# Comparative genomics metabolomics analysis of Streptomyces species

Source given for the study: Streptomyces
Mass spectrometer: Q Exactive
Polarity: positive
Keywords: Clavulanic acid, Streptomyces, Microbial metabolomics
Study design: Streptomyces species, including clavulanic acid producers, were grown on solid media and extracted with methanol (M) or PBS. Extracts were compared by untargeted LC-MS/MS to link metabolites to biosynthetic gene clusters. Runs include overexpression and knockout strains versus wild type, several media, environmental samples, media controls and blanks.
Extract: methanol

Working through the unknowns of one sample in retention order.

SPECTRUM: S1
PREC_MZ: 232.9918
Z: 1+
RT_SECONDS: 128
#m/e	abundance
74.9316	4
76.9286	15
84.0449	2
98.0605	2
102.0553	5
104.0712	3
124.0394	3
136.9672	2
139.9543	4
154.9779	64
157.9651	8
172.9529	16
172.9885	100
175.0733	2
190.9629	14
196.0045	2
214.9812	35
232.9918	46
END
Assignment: Reads as inorganic or metal-containing ion.

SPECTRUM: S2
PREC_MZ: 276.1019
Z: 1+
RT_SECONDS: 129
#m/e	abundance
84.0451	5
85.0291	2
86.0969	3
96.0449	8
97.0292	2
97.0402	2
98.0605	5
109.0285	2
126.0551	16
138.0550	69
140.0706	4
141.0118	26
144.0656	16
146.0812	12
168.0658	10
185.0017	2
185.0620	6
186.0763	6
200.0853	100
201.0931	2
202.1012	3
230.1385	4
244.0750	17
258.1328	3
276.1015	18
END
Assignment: Small ions: 168.0658 C8H10NO3+, 146.0812 C6H12NO3+, 144.0656 C6H10NO3+, 138.0550 C7H8NO2+, 126.0551 C6H8NO2+, 98.0605 C5H8NO+, 96.0449 C5H6NO+. No confident formula. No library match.

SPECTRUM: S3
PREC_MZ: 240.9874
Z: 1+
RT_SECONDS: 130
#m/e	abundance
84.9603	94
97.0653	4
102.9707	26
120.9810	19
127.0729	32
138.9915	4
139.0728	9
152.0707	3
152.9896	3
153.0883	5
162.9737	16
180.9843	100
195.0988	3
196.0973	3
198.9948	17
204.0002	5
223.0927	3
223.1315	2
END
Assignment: Reads as inorganic or metal-containing ion.

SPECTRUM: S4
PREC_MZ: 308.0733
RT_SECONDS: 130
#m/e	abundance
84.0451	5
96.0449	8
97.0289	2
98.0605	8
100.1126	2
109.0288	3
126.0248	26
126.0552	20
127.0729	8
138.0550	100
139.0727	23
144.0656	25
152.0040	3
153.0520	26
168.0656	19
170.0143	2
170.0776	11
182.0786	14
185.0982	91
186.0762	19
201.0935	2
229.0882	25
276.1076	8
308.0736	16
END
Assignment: Small ions: 144.0656 C6H10NO3+, 138.0550 C7H8NO2+, 126.0552 C6H8NO2+, 98.0605 C5H8NO+, 96.0449 C5H6NO+, 84.0451 C4H6NO+. Tentative formulas, best first: C10H18N3O4S2+ 0.28. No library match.

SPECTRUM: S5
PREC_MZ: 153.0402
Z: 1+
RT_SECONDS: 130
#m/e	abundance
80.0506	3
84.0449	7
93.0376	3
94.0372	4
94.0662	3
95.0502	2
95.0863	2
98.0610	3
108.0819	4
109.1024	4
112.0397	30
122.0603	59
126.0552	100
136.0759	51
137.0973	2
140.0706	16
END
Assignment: Ion formula probably C5H5N4O2+. A better scan would help confirm this. Much of the strong signal is not assigned to this ion.

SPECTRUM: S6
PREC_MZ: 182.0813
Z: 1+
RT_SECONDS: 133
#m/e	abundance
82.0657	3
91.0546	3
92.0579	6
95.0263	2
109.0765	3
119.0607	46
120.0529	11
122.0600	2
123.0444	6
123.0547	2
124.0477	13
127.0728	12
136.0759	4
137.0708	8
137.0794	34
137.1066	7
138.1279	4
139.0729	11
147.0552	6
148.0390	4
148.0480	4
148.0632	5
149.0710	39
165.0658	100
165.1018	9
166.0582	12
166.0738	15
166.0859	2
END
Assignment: Ion formula probably C9H12NO3+. Much of the strong signal is not assigned to this ion.

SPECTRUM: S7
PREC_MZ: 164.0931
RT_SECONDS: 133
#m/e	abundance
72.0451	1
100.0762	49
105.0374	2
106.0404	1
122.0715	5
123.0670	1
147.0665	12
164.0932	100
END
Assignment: Ion C7H10N5+, likely [M+H]+ of C7H9N5; structure open.

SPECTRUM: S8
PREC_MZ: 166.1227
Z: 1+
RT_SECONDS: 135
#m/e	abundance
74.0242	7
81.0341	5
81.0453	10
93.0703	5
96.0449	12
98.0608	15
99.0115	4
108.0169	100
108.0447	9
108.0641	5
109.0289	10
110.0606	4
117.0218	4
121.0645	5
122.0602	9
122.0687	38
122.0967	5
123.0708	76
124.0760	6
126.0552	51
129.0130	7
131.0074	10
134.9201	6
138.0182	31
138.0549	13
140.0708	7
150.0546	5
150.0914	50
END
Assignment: Ion formula probably C10H16NO+. Much of the strong signal is not assigned to this ion.

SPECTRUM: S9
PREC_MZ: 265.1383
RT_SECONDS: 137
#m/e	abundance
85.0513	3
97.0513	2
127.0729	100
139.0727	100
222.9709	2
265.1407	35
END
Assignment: [M+H]+ of C7H12N12; a weak lead is Nc1nc(N)nc(NCNc2nc(N)nc(N)n2)n1 or something close to it.
Possible structures for C7H12N12 [M+H]+ (probability): Nc1nc(N)nc(NCNc2nc(N)nc(N)n2)n1 (42%) | other (58%)

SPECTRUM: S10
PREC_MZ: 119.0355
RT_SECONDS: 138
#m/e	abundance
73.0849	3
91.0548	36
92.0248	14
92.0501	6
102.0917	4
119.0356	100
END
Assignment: Ion formula probably C5H3N4+. Another ion of the same compound would help confirm this.

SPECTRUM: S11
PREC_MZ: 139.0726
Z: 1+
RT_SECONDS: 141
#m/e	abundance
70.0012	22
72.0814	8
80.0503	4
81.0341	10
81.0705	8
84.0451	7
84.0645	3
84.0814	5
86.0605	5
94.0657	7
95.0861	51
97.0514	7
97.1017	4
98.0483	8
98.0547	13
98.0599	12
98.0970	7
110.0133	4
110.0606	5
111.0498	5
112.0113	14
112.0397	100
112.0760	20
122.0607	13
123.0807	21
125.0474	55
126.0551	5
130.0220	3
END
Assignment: Small ions: 97.0514 C3H5N4+, 72.0814 C4H10N+. No confident formula. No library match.

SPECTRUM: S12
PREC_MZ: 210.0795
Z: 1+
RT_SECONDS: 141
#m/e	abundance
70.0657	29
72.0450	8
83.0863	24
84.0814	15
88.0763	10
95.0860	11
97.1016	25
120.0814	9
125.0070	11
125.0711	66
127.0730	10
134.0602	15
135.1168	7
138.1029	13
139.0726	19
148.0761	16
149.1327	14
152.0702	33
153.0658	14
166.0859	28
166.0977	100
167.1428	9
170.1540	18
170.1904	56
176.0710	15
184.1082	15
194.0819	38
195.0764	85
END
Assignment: Ion formula C7H16NO4S+; adduct and structure open. Another ion of the same compound would help confirm this. Much of the strong signal is not assigned to this ion.

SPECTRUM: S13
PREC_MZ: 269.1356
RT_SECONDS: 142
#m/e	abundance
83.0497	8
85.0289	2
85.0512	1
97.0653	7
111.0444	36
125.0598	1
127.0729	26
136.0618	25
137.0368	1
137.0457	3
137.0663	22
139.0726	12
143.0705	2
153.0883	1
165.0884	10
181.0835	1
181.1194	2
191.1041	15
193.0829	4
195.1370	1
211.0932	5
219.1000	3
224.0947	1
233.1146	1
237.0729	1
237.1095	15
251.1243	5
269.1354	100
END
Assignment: Mass differences fit CH4O to 237.1095. Tentative formulas, best first: C10H17N6O3+ 0.79. Top candidate: [M+H]+ of C10H16N6O3. Under C10H17N6O3+: main product ions: 237.1095 C9H13N6O2+, 219.1000 C9H11N6O+, 193.0829 C7H9N6O+, 191.1041 C8H11N6+, 181.1194 C7H13N6+, 165.0884 C6H9N6+, 137.0457 C5H5N4O+, 136.0618 C5H6N5+, 111.0444 C6H7O2+, 97.0653 C6H9O+, 85.0289 C4H5O2+, 83.0497 C5H7O+. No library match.

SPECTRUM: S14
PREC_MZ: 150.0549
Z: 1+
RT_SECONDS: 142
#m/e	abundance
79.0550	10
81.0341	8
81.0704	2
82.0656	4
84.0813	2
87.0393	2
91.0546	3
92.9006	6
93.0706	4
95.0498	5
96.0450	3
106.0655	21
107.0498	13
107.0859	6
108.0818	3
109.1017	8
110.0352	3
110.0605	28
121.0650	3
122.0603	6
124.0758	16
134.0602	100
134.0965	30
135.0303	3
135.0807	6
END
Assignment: Ion formula C8H8NO2+; adduct and structure open.

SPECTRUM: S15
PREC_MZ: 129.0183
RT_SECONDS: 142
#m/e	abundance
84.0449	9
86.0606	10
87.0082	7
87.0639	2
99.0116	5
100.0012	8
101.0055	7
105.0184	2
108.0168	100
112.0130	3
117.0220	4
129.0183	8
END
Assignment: Ion formula probably C5H5O4+. This spectrum alone may not be enough to confirm it. Much of the strong signal is not assigned to this ion.

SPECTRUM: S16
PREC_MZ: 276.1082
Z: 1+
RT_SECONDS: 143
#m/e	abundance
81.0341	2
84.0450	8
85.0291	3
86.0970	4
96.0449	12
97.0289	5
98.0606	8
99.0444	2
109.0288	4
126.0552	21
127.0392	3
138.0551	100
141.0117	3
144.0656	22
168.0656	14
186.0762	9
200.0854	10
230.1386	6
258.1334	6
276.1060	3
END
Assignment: Likely N-Acetylmuramic Acid, CC(=O)NC1C(O)OC(CO)C(O)C1OC(C)C(=O)O (C11H19NO8, [M+H-H2O]+). Likely class: Organooxygen compounds.
Possible structures (probability): N-Acetylmuramic Acid, CC(=O)NC1C(O)OC(CO)C(O)C1OC(C)C(=O)O as [M+H-H2O]+ (76%) | CC(O)=NC1C2OCC(O2)C(O)C1OC(C)C(=O)O as [M+H]+ (13%) | other (11%)
Annotated peaks: 84.0450 C4H6NO+ | 96.0449 C5H6NO+ | 97.0289 C5H5O2+ | 98.0606 C5H8NO+ | 109.0288 C6H5O2+ | 126.0552 C6H8NO2+ | 138.0551 C7H8NO2+ | 144.0656 C6H10NO3+ | 168.0656 C8H10NO3+ | 186.0762 C8H12NO4+ (C3H6O3 lost) | 276.1060 C11H18NO7+ precursor

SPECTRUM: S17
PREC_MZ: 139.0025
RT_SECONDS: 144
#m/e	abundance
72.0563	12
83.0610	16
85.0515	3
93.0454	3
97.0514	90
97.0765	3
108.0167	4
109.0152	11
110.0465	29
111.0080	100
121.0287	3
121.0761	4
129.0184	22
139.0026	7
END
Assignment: Ion formula C6H3O4+; adduct and structure open.

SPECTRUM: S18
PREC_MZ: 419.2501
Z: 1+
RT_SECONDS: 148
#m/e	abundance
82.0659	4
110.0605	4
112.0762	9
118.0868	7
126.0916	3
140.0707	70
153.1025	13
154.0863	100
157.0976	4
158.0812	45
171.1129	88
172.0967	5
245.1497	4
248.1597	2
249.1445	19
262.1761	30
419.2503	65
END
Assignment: Ion formula probably C18H35N4O7+. Another ion of the same compound would help confirm this.
Annotated peaks: 112.0762 C6H10NO+ | 118.0868 C5H12NO2+ | 140.0707 C7H10NO2+ | 153.1025 C8H13N2O+ | 154.0863 C8H12NO2+ | 157.0976 C7H13N2O2+ | 158.0812 C7H12NO3+ | 171.1129 C8H15N2O2+ | 172.0967 C8H14NO3+ | 249.1445 C10H21N2O5+ | 262.1761 C11H24N3O4+ | 419.2503 C18H35N4O7+ precursor

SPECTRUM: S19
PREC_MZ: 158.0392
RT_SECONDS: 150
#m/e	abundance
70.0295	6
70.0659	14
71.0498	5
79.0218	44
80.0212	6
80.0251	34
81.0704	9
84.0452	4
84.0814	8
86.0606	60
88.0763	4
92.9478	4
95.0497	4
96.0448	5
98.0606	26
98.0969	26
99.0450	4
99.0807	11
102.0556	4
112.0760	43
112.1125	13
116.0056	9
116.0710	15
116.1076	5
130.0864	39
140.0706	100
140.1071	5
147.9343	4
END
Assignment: Small ions: 98.0606 C5H8NO+, 81.0704 C6H9+, 71.0498 C4H7O+, 70.0659 C4H8N+, 70.0295 C3H4NO+. No confident formula. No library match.
